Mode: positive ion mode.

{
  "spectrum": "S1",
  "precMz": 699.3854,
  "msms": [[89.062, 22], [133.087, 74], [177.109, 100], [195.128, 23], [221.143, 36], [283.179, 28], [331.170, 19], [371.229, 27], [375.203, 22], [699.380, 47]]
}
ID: Small ions: 89.062 C4H9O2+. Possible markers: 89.062 (polyethylene glycol unit). RT 3.5 min.

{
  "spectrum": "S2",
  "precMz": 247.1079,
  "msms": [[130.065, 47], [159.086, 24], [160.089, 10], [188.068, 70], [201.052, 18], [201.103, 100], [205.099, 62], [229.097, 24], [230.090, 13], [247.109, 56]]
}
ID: [M+H]+ of C13H14N2O3; best candidate, uncertain: N-Acetyltryptophan, CC(=O)NC(Cc1c[nH]c2ccccc12)C(=O)O. Likely class: Carboxylic acids and derivatives. (p = 0.56). RT 2.8 min.
Annotated peaks: 130.065: C9H8N+ (C4H7NO3 lost); 201.103: C12H13N2O+ (CH2O2 lost); 205.099: C11H13N2O2+ (C2H2O lost); 229.097: C13H13N2O2+ (H2O lost); 247.109: C13H15N2O3+ (precursor)
Ranked candidates for C13H14N2O3 [M+H]+: N-Acetyltryptophan, CC(=O)NC(Cc1c[nH]c2ccccc12)C(=O)O 0.56; none of these 0.44

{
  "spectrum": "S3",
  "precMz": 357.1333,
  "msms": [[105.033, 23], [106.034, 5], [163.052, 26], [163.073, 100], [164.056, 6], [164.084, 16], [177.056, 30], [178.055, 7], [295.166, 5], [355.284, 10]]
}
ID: Best ion formula, uncertain: C20H21O6+. Some main peaks are unassigned, so the spectrum may be mixed. RT 6.0 min.

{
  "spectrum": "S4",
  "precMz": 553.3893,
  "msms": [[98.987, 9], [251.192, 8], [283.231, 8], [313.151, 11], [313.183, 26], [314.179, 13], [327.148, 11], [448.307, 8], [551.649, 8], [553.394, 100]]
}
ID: Composition C30H58NaO5S+; not identified further. This ion alone may not settle the call. RT 9.1 min.

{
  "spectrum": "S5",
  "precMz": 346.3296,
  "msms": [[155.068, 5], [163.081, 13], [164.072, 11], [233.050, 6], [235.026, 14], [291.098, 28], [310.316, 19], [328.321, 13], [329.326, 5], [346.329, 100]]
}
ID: Mass differences fit H2O to 328.321. RT 5.9 min.

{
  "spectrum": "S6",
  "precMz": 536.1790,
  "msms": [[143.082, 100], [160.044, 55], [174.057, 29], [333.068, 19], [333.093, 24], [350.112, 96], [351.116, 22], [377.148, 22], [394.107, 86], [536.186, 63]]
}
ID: [M+H]+ of C23H29N5O8S; probably CCN1CCN(C(=O)NC(C(=O)NC(C(=O)O)C2NC(C(=O)O)C(C)(C)S2)c2ccccc2)C(=O)C1=O or a near isomer. Likely class: Carboxylic acids and derivatives. (p = 0.72). RT 3.2 min.
Annotated peaks: 143.082: C6H11N2O2+; 160.044: C6H10NO2S+; 536.186: C23H30N5O8S+ (precursor)
Ranked candidates for C23H29N5O8S [M+H]+: CCN1CCN(C(=O)NC(C(=O)NC(C(=O)O)C2NC(C(=O)O)C(C)(C)S2)c2ccccc2)C(=O)C1=O 0.72; none of these 0.28

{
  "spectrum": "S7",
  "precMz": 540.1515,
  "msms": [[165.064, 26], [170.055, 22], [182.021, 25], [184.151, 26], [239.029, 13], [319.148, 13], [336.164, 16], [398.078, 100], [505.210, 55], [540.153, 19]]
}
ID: [M+Na]+ of C23H27N5O7S; probably piperacillin, CCN1CCN(C(=O)NC(C(=O)NC2C(=O)N3C2SC(C)(C)C3C(=O)O)c2ccccc2)C(=O)C1=O or a near isomer. (p = 0.78). RT 3.7 min.
Ranked candidates for C23H27N5O7S [M+Na]+: piperacillin, CCN1CCN(C(=O)NC(C(=O)NC2C(=O)N3C2SC(C)(C)C3C(=O)O)c2ccccc2)C(=O)C1=O 0.78; CCN1CCN(C(=O)NCC(=O)N(c2ccccc2)C2C(=O)N3C2SC(C)(C)C3C(=O)O)C(=O)C1=O 0.05; CCN1CCN(C(=O)Nc2ccccc2CC(=O)NC2C(=O)N3C2SC(C)(C)C3C(=O)O)C(=O)C1=O 0.03; none of these 0.14

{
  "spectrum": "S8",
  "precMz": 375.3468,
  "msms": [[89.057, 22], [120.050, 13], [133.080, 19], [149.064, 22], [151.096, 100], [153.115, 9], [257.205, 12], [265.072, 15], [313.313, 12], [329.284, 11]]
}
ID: Tentatively 2-[2-(2-hexadecoxyethoxy)ethoxy]ethanol, CCCCCCCCCCCCCCCCOCCOCCOCCO or a related isomer (C22H46O4, [M+H]+). RT 8.0 min.

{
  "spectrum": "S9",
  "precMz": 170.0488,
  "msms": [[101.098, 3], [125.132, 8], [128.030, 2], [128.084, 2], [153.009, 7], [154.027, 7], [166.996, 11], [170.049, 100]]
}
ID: Unassigned. RT 3.6 min.

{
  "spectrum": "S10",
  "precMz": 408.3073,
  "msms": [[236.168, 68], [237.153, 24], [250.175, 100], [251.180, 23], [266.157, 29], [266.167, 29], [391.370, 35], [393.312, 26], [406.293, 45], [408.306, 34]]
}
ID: Not annotated. RT 7.6 min.

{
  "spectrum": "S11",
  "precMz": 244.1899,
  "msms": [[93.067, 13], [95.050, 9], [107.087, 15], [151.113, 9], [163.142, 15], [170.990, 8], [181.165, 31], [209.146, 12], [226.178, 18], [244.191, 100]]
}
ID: Best ion formula, uncertain: C13H26NO3+. RT 7.7 min.

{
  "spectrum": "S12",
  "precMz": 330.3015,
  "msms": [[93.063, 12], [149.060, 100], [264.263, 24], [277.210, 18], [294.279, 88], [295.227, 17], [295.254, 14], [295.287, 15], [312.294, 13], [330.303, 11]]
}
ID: Best ion formula, uncertain: C19H40NO3+. RT 5.1 min.

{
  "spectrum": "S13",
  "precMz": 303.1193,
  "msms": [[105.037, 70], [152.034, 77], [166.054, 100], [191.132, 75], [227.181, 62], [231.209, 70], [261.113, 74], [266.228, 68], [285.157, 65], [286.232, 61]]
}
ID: Not annotated. RT 5.1 min.

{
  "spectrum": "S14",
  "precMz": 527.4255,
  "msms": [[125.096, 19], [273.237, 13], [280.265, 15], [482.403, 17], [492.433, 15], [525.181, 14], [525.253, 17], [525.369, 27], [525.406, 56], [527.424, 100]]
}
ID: Mass differences fit CH3NO to 482.403. RT 8.8 min.

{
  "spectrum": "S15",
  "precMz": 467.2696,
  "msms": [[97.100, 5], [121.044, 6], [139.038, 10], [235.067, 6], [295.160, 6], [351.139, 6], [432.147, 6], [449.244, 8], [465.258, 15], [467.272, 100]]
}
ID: Small ions: 97.100 C7H13+. RT 3.8 min.

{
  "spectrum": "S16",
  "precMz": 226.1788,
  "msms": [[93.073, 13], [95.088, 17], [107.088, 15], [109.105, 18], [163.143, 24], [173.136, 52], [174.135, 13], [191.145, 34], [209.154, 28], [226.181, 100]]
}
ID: Best ion formula, uncertain: C13H24NO2+. Some main peaks are unassigned, so the spectrum may be mixed. RT 7.6 min.

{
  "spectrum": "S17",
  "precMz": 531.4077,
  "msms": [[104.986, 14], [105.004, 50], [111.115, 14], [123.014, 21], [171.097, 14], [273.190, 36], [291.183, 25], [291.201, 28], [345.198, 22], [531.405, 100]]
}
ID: Composition C30H59O5S+; not identified further. Some main peaks are unassigned, so the spectrum may be mixed. RT 9.2 min.

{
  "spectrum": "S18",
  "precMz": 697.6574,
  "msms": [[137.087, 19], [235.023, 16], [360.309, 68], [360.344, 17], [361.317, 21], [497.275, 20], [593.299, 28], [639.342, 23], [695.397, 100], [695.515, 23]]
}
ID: Best ion formula, uncertain: C44H86N2NaO2+. This ion alone may not settle the call. Some main peaks are unassigned, so the spectrum may be mixed. RT 8.4 min.

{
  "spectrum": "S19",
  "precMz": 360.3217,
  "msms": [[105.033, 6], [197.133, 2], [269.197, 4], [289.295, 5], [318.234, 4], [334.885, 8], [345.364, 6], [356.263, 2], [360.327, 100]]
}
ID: Best ion formula, uncertain: C22H43NNaO+. This ion alone may not settle the call. RT 8.4 min.

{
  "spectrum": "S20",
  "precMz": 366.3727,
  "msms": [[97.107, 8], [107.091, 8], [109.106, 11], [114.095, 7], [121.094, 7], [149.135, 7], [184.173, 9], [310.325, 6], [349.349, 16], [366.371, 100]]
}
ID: Best ion formula, uncertain: C24H48NO+. RT 9.0 min.

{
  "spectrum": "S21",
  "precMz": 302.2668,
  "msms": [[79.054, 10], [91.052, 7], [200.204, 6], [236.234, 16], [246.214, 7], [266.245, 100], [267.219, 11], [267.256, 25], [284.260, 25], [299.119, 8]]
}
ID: Mass differences fit 2 H2O to 266.245. RT 4.6 min.

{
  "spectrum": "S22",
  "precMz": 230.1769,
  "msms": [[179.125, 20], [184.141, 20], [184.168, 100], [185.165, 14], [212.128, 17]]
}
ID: Composition C12H24NO3+; not identified further. This scan alone may not settle the call. (p = 0.95). RT 2.7 min.
Annotated peaks: 184.168: C11H22NO+ (CH2O2 lost)

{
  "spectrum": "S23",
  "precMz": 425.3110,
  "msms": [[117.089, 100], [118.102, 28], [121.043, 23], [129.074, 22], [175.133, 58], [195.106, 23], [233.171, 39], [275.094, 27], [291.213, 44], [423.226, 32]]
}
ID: Best ion formula, uncertain: C21H45O8+. The call may need more than this one scan. Some main peaks are unassigned, so the spectrum may be mixed. RT 4.1 min.

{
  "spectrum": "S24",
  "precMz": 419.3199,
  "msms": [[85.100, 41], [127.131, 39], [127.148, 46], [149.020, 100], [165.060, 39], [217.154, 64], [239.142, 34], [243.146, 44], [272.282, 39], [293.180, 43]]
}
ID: Small ions: 127.148 C9H19+, 85.100 C6H13+. RT 8.8 min.

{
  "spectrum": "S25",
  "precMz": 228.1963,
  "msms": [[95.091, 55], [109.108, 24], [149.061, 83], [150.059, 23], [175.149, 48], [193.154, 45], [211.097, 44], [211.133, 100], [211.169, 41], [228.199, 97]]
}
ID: Mass differences fit NH3 to 211.169. RT 4.5 min.

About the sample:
Source: Homo sapiens
MS platform: maXis
Preparation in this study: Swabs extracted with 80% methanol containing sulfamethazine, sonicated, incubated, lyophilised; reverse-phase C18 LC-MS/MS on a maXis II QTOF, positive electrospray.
Extract: 80% methanol
Material: skin swab
Clinical group: deceased
Method: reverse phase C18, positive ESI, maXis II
Treatment: decomposition of donor body outdoors
Project: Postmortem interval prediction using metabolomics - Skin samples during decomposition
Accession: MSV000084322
